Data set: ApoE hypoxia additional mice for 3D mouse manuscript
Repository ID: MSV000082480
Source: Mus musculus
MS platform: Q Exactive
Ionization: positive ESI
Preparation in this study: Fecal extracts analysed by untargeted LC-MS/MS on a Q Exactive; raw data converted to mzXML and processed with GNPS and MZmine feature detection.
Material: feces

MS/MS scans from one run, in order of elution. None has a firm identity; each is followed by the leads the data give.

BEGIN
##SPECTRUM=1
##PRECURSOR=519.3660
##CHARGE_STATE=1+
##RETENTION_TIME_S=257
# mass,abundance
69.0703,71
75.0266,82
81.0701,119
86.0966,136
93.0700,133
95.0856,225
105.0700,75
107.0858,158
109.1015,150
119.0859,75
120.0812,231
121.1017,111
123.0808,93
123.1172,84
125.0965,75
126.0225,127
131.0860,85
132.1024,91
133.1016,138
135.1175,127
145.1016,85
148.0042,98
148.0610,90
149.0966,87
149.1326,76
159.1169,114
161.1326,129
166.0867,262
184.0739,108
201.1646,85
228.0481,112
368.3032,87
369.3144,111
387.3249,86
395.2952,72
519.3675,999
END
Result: Precursor loses C5H8O4 to 387.3249. Small ions: 161.1326 C12H17+, 159.1169 C12H15+, 149.1326 C11H17+, 149.0966 C10H13O+, 148.0610 C5H10NO4+, 145.1016 C11H13+, 135.1175 C10H15+, 133.1016 C10H13+, 132.1024 C6H14NO2+, 131.0860 C10H11+, 125.0965 C8H13O+, 123.1172 C9H15+, 123.0808 C8H11O+, 121.1017 C9H13+, 120.0812 C8H10N+, 119.0859 C9H11+, 109.1015 C8H13+, 107.0858 C8H11+, 105.0700 C8H9+, 95.0856 C7H11+, 93.0700 C7H9+, 86.0966 C5H12N+, 81.0701 C6H9+, 69.0703 C5H9+.

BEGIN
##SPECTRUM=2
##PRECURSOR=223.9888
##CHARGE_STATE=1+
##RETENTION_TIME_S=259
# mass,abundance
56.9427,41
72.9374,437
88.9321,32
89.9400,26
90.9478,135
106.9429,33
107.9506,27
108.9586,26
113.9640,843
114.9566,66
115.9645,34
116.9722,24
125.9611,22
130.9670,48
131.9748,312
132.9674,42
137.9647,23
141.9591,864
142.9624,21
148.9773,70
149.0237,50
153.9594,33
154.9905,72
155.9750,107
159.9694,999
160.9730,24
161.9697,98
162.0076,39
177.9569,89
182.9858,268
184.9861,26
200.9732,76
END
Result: Reads as inorganic or metal-containing ion. (p = 0.80)

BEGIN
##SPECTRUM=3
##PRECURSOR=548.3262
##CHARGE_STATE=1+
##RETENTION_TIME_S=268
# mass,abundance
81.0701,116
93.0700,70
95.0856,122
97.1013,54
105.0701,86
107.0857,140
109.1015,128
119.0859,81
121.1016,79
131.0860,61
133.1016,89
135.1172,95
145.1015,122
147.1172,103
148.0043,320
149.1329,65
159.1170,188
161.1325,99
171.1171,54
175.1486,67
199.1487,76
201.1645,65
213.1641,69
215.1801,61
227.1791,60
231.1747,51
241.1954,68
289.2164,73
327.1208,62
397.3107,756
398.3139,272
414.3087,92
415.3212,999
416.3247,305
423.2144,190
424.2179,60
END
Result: Likely formula C27H46O8S ([M+NH4]+, ion C27H50NO8S+).
